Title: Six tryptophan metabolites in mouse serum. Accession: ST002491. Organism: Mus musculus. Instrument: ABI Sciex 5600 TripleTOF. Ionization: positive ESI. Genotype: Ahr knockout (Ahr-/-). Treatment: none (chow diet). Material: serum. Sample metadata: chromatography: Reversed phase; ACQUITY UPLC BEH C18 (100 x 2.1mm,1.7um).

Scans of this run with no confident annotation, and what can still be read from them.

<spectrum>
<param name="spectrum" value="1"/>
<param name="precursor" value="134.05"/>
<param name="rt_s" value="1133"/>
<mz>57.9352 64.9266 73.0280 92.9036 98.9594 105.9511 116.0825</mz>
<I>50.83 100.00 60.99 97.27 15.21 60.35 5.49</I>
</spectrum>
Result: Likely inorganic or metal-containing ion. Estimated probability 0.80.

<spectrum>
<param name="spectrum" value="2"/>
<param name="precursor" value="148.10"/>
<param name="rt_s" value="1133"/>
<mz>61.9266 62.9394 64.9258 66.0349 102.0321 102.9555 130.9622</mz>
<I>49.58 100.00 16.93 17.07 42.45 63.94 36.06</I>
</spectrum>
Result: Likely inorganic or metal-containing ion. Estimated probability 0.80.

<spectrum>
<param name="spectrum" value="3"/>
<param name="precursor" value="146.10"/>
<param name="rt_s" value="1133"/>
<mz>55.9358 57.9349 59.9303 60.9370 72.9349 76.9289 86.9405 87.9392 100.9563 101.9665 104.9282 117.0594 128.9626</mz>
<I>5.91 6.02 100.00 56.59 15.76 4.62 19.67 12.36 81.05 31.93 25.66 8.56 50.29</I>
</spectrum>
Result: Likely inorganic or metal-containing ion. Estimated probability 0.80.

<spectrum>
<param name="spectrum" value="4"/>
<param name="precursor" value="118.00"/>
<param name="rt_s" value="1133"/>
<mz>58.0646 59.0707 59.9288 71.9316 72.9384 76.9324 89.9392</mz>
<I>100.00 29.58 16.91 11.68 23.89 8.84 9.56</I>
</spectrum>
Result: Likely inorganic or metal-containing ion. This scan alone may not settle the call. Estimated probability 0.78.

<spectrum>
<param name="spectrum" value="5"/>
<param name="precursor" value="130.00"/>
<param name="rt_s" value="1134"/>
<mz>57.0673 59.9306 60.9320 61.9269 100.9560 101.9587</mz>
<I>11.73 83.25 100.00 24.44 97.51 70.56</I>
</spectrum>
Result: Likely inorganic or metal-containing ion. Estimated probability 0.80.

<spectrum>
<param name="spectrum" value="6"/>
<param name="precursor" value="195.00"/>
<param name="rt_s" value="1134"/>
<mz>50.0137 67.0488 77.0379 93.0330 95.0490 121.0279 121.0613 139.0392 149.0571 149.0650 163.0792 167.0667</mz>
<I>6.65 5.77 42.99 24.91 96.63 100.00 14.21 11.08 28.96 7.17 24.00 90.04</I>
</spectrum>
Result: Unassigned.

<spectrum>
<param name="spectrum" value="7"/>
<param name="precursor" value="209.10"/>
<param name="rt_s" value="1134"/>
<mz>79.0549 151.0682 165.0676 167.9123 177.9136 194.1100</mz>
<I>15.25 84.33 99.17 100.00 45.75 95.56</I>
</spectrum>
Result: Likely inorganic or metal-containing ion. This scan alone may not settle the call. Estimated probability 0.78.

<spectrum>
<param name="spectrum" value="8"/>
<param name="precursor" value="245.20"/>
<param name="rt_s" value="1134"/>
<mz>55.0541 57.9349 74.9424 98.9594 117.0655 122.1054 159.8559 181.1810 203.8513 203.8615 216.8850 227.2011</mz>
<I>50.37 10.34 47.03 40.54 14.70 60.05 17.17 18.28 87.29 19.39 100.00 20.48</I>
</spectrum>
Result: Likely inorganic or metal-containing ion. This scan alone may not settle the call. Estimated probability 0.78.

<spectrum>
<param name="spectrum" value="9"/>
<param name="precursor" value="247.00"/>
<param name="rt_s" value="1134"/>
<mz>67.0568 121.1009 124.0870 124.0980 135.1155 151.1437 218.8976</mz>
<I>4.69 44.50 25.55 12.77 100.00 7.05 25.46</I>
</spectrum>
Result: Likely inorganic or metal-containing ion. This scan alone may not settle the call. Estimated probability 0.78.

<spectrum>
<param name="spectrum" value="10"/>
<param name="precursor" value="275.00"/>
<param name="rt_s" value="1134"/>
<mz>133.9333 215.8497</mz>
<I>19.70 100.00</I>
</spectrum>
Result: Likely inorganic or metal-containing ion. This scan alone may not settle the call. Estimated probability 0.78.

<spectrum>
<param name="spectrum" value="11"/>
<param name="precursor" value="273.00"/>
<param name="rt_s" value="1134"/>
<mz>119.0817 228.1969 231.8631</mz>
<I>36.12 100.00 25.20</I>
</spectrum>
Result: Likely inorganic or metal-containing ion. This scan alone may not settle the call. Estimated probability 0.78.

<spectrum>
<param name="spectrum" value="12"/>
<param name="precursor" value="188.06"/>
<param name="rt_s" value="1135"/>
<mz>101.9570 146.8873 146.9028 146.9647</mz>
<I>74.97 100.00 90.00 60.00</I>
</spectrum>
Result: Likely inorganic or metal-containing ion. This scan alone may not settle the call. Estimated probability 0.78.

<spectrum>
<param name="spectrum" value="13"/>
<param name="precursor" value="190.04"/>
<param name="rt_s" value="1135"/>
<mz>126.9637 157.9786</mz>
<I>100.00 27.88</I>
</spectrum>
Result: Likely inorganic or metal-containing ion. This scan alone may not settle the call. Estimated probability 0.78.

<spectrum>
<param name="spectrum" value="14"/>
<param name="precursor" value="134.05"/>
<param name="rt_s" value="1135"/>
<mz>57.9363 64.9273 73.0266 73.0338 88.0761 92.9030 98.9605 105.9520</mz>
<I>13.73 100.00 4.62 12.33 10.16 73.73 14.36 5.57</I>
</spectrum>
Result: Likely inorganic or metal-containing ion. Estimated probability 0.80.

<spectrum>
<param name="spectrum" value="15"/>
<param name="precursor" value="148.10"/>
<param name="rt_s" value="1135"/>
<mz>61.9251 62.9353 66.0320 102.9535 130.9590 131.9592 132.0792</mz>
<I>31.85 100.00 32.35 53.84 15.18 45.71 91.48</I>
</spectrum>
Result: Likely inorganic or metal-containing ion. This scan alone may not settle the call. Estimated probability 0.78.

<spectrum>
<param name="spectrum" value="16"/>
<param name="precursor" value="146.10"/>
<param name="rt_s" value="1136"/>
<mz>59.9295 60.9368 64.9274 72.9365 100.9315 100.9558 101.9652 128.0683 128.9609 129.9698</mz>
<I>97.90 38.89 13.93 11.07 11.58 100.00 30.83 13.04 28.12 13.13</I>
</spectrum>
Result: Likely inorganic or metal-containing ion. Estimated probability 0.80.
